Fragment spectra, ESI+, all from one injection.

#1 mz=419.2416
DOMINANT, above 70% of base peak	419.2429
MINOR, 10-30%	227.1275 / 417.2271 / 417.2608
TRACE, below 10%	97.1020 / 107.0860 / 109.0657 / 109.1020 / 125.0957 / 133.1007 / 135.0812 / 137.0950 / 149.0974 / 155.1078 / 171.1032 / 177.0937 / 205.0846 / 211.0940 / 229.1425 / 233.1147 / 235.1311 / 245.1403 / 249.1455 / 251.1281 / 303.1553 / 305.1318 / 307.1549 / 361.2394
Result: Ion formula probably C22H36NaO6+. This scan alone may not settle the call. Estimated probability 0.75. Eluted at 5.8 min.
Peak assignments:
  m/z 419.2429 C22H36NaO6+ (precursor)
  m/z 361.2394 C22H33O4+ (loss of H3NaO2)
  m/z 303.1553 C16H24NaO4+
  m/z 249.1455 C13H22NaO3+
  m/z 245.1403 C12H21O5+
  m/z 171.1032 C9H15O3+
  m/z 155.1078 C9H15O2+
  m/z 149.0974 C10H13O+
  m/z 135.0812 C9H11O+
  m/z 133.1007 C10H13+
  m/z 109.1020 C8H13+
  m/z 109.0657 C7H9O+
  m/z 107.0860 C8H11+
  m/z 97.1020 C7H13+

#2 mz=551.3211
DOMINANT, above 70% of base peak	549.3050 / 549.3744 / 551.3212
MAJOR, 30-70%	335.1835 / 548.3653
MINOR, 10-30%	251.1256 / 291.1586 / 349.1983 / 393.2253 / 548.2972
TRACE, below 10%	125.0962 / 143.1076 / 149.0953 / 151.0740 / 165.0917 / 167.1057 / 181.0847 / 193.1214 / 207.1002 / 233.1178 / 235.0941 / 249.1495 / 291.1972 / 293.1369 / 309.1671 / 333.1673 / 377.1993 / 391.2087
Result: Ion formula probably C28H48NaO9+. Eluted at 5.8 min.

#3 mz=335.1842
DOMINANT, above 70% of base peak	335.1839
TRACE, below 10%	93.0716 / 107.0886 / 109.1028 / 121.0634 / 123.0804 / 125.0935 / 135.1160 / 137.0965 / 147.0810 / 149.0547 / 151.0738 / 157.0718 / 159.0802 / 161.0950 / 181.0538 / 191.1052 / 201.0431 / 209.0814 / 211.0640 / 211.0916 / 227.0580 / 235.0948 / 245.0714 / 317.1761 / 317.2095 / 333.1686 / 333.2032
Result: Ion formula probably C14H27N2O7+. The call may need more than this one scan. Estimated probability 0.60. Eluted at 5.8 min.
Peak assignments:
  m/z 335.1839 C14H27N2O7+ (precursor)
  m/z 211.0916 C6H15N2O6+
  m/z 209.0814 C11H13O4+
  m/z 191.1052 C12H15O2+
  m/z 161.0950 C11H13O+
  m/z 159.0802 C11H11O+
  m/z 151.0738 C9H11O2+
  m/z 149.0547 C4H9N2O4+
  m/z 147.0810 C10H11O+
  m/z 137.0965 C9H13O+
  m/z 135.1160 C10H15+
  m/z 123.0804 C8H11O+
  m/z 121.0634 C8H9O+
  m/z 109.1028 C8H13+
  m/z 93.0716 C7H9+

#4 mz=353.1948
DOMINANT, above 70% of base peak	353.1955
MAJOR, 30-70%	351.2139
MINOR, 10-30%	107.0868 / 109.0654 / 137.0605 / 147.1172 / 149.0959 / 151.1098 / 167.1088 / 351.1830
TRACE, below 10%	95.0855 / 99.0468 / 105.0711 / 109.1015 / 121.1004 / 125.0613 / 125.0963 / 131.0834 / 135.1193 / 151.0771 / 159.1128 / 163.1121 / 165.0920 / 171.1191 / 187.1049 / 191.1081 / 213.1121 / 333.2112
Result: Fragments with one fitting formula: 125.0613 C7H9O2+, 107.0868 C8H11+. Eluted at 5.8 min.

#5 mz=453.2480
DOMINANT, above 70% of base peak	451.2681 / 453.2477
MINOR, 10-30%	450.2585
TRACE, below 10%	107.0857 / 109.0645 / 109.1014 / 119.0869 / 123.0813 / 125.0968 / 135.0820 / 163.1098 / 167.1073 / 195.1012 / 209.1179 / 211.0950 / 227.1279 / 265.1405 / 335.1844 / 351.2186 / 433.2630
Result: Ion formula probably C24H37O8+. Another ion of the same compound would help confirm this. Some main peaks are unassigned, so the spectrum may be mixed. Eluted at 5.8 min.

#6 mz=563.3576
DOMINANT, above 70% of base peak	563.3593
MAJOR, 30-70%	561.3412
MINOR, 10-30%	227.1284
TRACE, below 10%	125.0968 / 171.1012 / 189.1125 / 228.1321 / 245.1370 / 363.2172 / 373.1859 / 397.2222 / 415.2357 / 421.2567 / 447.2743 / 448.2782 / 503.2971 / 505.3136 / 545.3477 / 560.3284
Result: Candidate ion formulas, none certain: C32H51O8+ (score 0.68, explains 97%). If right, neutral C32H50O8, [M+H]+. Assuming C32H51O8+: assigned ions: 545.3477 C32H49O7+, 505.3136 C29H45O7+, 503.2971 C29H43O7+, 447.2743 C26H39O6+, 421.2567 C24H37O6+, 415.2357 C21H35O8+, 397.2222 C21H33O7+, 373.1859 C18H29O8+, 363.2172 C21H31O5+, 245.1370 C12H21O5+, 227.1284 C12H19O4+, 189.1125 C9H17O4+, 171.1012 C9H15O3+. Eluted at 5.9 min.

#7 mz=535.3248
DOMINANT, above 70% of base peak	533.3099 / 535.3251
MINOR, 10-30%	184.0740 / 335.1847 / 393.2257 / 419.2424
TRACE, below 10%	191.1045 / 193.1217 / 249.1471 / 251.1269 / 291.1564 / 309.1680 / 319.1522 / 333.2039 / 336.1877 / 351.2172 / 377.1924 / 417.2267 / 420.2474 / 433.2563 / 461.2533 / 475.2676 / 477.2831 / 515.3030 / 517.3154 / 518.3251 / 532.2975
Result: Candidate ion formulas, none certain: C30H47O8+ (score 0.62, explains 100%); C25H47N2O10+ (score 0.12, explains 97%); C28H48NaO8+ (score 0.10, explains 100%). If right, neutral C30H46O8, [M+H]+. Assuming C30H47O8+: fragment formulas: 517.3154 C30H45O7+, 477.2831 C27H41O7+, 475.2676 C27H39O7+, 461.2533 C26H37O7+, 433.2563 C25H37O6+, 419.2424 C24H35O6+, 417.2267 C24H33O6+, 393.2257 C22H33O6+, 377.1924 C21H29O6+, 351.2172 C20H31O5+, 335.1847 C19H27O5+, 333.2039 C20H29O4+, 319.1522 C18H23O5+, 309.1680 C17H25O5+, 291.1564 C17H23O4+, 251.1269 C14H19O4+, 249.1471 C15H21O3+, 193.1217 C12H17O2+, 191.1045 C12H15O2+. Eluted at 5.9 min.

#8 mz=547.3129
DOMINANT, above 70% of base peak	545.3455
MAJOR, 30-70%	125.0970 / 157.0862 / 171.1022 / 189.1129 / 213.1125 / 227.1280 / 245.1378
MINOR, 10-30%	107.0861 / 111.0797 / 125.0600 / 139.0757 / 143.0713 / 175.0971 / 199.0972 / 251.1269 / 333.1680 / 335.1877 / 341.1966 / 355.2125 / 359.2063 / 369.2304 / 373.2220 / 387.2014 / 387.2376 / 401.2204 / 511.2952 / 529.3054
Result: Precursor loses H2O to 529.3054, 2 H2O to 511.2952. Fragments with one fitting formula: 107.0861 C8H11+. Eluted at 5.9 min.

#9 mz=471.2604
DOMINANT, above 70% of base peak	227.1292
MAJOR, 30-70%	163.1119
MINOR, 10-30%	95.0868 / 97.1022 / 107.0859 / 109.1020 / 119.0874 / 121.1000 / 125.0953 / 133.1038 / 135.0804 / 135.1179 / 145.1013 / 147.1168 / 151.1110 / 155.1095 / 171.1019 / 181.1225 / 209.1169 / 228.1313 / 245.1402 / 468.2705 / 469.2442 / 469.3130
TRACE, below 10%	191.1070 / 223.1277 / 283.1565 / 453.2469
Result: C24H39O9+; most likely C24H38O9 as [M+H]+. No structure assigned. Estimated probability 0.72. Eluted at 5.9 min.
Peak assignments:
  m/z 453.2469 C24H37O8+ (loss of H2O)
  m/z 283.1565 C15H23O5+
  m/z 245.1402 C12H21O5+
  m/z 227.1292 C12H19O4+
  m/z 209.1169 C12H17O3+
  m/z 191.1070 C12H15O2+
  m/z 181.1225 C11H17O2+
  m/z 171.1019 C9H15O3+
  m/z 163.1119 C11H15O+
  m/z 151.1110 C10H15O+
  m/z 147.1168 C11H15+
  m/z 145.1013 C11H13+
  m/z 135.1179 C10H15+
  m/z 135.0804 C9H11O+
  m/z 121.1000 C9H13+
  m/z 119.0874 C9H11+
  m/z 109.1020 C8H13+
  m/z 107.0859 C8H11+
  m/z 97.1022 C7H13+
  m/z 95.0868 C7H11+

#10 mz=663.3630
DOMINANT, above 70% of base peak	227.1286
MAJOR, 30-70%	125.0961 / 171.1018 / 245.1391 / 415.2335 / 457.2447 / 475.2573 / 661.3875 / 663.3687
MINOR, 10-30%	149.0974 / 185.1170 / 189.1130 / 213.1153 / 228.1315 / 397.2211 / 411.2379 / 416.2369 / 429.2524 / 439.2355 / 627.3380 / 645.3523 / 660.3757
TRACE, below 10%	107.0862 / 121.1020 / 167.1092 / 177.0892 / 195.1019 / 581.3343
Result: Precursor loses H2O to 645.3523, 2 H2O to 627.3380. Fragments with one fitting formula: 121.1020 C9H13+, 107.0862 C8H11+. Eluted at 5.9 min.

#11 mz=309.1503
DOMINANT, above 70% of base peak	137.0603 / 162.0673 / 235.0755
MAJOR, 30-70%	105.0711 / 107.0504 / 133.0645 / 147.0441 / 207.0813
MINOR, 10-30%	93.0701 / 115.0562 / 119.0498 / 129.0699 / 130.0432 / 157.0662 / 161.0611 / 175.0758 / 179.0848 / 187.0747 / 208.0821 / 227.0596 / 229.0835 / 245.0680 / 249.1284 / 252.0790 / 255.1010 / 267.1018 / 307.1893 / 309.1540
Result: Ion formula probably C20H21O3+. Estimated probability 0.81. Eluted at 5.9 min.
Peak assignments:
  m/z 267.1018 C17H15O3+ (loss of C3H6)
  m/z 255.1010 C16H15O3+ (loss of C4H6)
  m/z 249.1284 C18H17O+ (loss of C2H4O2)
  m/z 235.0755 C16H11O2+ (loss of C4H10O)
  m/z 229.0835 C14H13O3+ (loss of C6H8)
  m/z 207.0813 C15H11O+
  m/z 187.0747 C12H11O2+
  m/z 179.0848 C14H11+
  m/z 175.0758 C11H11O2+
  m/z 161.0611 C10H9O2+
  m/z 157.0662 C11H9O+
  m/z 147.0441 C9H7O2+
  m/z 137.0603 C8H9O2+
  m/z 133.0645 C9H9O+
  m/z 129.0699 C10H9+
  m/z 119.0498 C8H7O+
  m/z 107.0504 C7H7O+
  m/z 105.0711 C8H9+
  m/z 93.0701 C7H9+

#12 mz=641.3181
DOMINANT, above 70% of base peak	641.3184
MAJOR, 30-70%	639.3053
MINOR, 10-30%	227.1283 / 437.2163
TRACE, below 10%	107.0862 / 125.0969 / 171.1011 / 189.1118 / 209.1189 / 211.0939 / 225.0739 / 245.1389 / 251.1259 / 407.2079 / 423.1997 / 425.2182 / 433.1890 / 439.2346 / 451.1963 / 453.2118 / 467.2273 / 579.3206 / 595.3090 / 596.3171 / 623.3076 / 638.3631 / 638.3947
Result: Candidate ion formulas, none certain: C32H49O13+ (score 0.73, explains 86%); C33H45N4O9+ (score 0.17, explains 91%). If right, neutral C32H48O13, [M+H]+. Assuming C32H49O13+: peaks explained: 623.3076 C32H47O12+, 595.3090 C31H47O11+, 579.3206 C31H47O10+, 467.2273 C24H35O9+, 453.2118 C23H33O9+, 451.1963 C23H31O9+, 439.2346 C23H35O8+, 437.2163 C23H33O8+, 425.2182 C22H33O8+, 423.1997 C22H31O8+, 407.2079 C22H31O7+, 251.1259 C14H19O4+, 245.1389 C12H21O5+, 227.1283 C12H19O4+, 225.0739 C11H13O5+, 209.1189 C12H17O3+, 189.1118 C9H17O4+, 171.1011 C9H15O3+, 107.0862 C8H11+. Precursor loses CH2O2 to 595.3090. Eluted at 5.9 min.

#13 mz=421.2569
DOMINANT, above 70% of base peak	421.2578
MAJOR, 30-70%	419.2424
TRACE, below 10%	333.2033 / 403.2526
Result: C22H38NaO6+; most likely C22H38O6 as [M+Na]+. No structure assigned. Eluted at 6.0 min.

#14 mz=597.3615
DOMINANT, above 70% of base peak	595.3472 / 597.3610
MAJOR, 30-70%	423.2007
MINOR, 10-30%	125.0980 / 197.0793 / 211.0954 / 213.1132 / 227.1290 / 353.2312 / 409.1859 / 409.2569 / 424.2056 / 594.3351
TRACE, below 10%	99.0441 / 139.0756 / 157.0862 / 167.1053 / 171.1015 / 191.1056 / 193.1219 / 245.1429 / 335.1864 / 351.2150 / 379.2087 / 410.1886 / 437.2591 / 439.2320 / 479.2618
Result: Ion formula probably C30H54NaO10+. Estimated probability 0.56. Eluted at 6.0 min.
Peak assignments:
  m/z 597.3610 C30H54NaO10+ (precursor)
  m/z 479.2618 C24H40NaO8+
  m/z 439.2320 C21H36NaO8+
  m/z 423.2007 C20H32NaO8+
  m/z 409.1859 C19H30NaO8+
  m/z 379.2087 C19H32NaO6+
  m/z 335.1864 C17H28NaO5+
  m/z 227.1290 C12H19O4+
  m/z 213.1132 C11H17O4+
  m/z 171.1015 C9H15O3+
  m/z 157.0862 C8H13O3+
  m/z 139.0756 C8H11O2+
  m/z 99.0441 C5H7O2+

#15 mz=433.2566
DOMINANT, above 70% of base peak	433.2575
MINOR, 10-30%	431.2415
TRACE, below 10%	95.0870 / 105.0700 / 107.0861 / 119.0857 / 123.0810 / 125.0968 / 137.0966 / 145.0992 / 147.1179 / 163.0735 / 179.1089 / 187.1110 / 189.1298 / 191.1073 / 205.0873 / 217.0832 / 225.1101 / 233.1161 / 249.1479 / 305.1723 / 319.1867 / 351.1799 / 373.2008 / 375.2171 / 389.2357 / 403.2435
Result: Ion formula probably C23H38NaO6+. This scan alone may not settle the call. Estimated probability 0.78. Eluted at 6.0 min.
Peak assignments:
  m/z 433.2575 C23H38NaO6+ (precursor)
  m/z 403.2435 C22H36NaO5+ (loss of CH2O)
  m/z 373.2008 C20H30NaO5+ (loss of C3H8O)
  m/z 217.0832 C11H14NaO3+
  m/z 205.0873 C12H13O3+
  m/z 191.1073 C12H15O2+
  m/z 147.1179 C11H15+
  m/z 137.0966 C9H13O+
  m/z 123.0810 C8H11O+
  m/z 119.0857 C9H11+
  m/z 107.0861 C8H11+
  m/z 105.0700 C8H9+
  m/z 95.0870 C7H11+
Possible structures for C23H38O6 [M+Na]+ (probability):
  ornoprostil, CCCCC(C)CC(O)C=CC1C(O)CC(=O)C1CC(=O)CCCCC(=O)OC 18%
  other 82%

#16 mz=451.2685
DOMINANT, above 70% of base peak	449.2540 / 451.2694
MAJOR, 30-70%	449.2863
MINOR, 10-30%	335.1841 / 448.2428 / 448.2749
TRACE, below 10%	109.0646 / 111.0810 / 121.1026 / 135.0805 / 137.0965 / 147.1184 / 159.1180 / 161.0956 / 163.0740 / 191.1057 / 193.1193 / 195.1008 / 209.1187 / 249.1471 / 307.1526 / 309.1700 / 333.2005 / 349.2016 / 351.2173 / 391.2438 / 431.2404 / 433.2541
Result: Ion formula probably C23H40NaO7+. Another ion of the same compound would help confirm this. Eluted at 6.0 min.

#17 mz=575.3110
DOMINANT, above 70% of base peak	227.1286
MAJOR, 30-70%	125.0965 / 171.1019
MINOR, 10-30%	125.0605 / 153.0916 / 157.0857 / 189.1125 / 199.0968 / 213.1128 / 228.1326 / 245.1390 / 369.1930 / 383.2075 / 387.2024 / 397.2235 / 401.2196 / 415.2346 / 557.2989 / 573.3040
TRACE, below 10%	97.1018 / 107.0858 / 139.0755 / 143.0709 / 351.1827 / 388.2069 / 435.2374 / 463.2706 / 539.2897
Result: Ion formula probably C28H47O12+. Eluted at 6.0 min.
Peak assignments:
  m/z 557.2989 C28H45O11+ (loss of H2O)
  m/z 539.2897 C28H43O10+ (loss of 2 H2O)
  m/z 463.2706 C26H39O7+
  m/z 415.2346 C21H35O8+
  m/z 401.2196 C20H33O8+
  m/z 397.2235 C21H33O7+
  m/z 387.2024 C19H31O8+
  m/z 383.2075 C20H31O7+
  m/z 369.1930 C19H29O7+
  m/z 351.1827 C19H27O6+
  m/z 245.1390 C12H21O5+
  m/z 227.1286 C12H19O4+
  m/z 213.1128 C11H17O4+
  m/z 199.0968 C10H15O4+
  m/z 189.1125 C9H17O4+
  m/z 171.1019 C9H15O3+
  m/z 157.0857 C8H13O3+
  m/z 153.0916 C9H13O2+
  m/z 143.0709 C7H11O3+
  m/z 139.0755 C8H11O2+
  m/z 125.0605 C7H9O2+
  m/z 107.0858 C8H11+
  m/z 97.1018 C7H13+

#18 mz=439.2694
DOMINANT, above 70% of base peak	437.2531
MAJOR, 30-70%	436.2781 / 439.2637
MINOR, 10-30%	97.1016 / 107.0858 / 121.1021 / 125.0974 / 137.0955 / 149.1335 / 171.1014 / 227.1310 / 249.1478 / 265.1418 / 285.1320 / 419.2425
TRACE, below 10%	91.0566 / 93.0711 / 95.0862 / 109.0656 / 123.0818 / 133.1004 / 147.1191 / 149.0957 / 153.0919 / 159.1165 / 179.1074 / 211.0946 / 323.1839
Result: Fragments with one fitting formula: 149.1335 C11H17+, 121.1021 C9H13+, 97.1016 C7H13+, 95.0862 C7H11+, 93.0711 C7H9+. Eluted at 6.0 min.

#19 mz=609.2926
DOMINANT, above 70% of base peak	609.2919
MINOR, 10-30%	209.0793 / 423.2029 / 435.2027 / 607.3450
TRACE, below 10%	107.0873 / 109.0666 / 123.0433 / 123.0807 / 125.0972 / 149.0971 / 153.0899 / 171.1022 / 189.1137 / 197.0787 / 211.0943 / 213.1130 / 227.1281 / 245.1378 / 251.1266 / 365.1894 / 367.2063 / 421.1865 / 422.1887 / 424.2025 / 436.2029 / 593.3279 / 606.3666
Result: Fragments with one fitting formula: 109.0666 C7H9O+, 107.0873 C8H11+. Eluted at 6.1 min.

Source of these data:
Sample origin: Homo sapiens
MS platform: maXis
Study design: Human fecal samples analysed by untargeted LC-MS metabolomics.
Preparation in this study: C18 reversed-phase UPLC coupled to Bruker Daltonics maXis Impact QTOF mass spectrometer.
Material: feces
Method: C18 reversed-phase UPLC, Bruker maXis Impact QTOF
Project: ONR - Human- QTOF
Accession: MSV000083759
